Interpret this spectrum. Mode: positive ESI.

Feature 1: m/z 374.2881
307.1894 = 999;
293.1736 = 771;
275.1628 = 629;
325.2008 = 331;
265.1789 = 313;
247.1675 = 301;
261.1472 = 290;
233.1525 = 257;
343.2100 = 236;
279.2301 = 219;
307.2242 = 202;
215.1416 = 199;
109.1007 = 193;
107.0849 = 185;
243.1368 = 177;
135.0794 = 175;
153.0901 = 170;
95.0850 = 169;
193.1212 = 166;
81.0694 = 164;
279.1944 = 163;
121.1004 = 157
Composition C20H40NO5+; not identified further. This scan alone may not settle the call. Much of the strong signal is not assigned to this ion. RT = 9.7 min

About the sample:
Listed for the study as a whole: environmental samples, Synechococcus
Mass spectrometer: Q Exactive Plus
Preparation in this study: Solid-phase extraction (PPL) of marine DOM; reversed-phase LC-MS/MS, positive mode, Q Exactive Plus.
This injection: material: marine dissolved organic matter mixed with algal extract; method: positive mode MS2, Q Exactive Plus
Dataset: DOM Inter-Laboratory-LCMS-2021-Lab030
Tags: DOM, Interlab study
